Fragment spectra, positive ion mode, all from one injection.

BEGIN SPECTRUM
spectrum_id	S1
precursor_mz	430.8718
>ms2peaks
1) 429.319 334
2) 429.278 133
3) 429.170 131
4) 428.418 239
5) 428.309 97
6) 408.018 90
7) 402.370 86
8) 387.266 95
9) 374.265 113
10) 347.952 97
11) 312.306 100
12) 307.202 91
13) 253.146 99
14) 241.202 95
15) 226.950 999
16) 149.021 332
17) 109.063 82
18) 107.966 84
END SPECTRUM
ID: Likely inorganic or metal-containing ion. A better scan would help confirm this. Estimated probability 0.73. Elutes at 654 s.

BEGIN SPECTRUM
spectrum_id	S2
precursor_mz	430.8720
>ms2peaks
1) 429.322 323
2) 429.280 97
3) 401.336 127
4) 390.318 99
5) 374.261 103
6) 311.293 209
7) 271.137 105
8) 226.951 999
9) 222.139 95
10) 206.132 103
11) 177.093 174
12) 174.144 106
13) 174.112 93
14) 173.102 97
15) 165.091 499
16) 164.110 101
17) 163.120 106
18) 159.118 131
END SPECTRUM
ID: Likely inorganic or metal-containing ion. A better scan would help confirm this. Estimated probability 0.71. Elutes at 682 s.

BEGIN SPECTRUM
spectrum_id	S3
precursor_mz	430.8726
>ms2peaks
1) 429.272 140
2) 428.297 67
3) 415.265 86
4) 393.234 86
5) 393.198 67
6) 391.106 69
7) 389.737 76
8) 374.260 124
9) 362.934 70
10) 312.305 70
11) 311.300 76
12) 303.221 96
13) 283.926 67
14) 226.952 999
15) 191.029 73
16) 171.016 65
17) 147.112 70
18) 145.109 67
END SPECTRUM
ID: Likely inorganic or metal-containing ion. A better scan would help confirm this. Estimated probability 0.72. Elutes at 718 s.

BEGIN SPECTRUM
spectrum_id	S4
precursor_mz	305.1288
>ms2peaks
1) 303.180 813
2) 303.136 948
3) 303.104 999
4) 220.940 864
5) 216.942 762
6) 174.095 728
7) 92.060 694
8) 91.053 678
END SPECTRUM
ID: Tentative composition C19H17N2O2+. Elutes at 725 s.

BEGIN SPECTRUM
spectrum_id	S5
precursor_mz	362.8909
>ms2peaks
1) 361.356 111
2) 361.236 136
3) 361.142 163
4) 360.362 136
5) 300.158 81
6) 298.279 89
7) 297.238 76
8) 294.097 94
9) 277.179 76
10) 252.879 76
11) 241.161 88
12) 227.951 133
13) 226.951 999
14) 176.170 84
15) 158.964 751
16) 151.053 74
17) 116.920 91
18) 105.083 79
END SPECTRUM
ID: Likely inorganic or metal-containing ion. A better scan would help confirm this. Estimated probability 0.72. Elutes at 741 s.

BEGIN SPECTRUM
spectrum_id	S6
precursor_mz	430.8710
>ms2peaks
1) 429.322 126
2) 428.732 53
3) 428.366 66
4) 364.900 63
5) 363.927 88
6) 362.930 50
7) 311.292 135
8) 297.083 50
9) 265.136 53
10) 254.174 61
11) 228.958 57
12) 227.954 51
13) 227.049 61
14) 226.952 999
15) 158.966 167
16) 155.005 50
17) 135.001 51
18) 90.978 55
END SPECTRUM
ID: Likely inorganic or metal-containing ion. Estimated probability 0.80. Elutes at 751 s.

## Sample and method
Organism: Cyanobacteria
Instrument: maXis
Preparation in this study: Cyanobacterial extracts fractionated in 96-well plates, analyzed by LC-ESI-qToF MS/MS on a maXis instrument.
Method: LC-ESI-qToF MS/MS, maXis
Data set: Cyanobacteria
Repository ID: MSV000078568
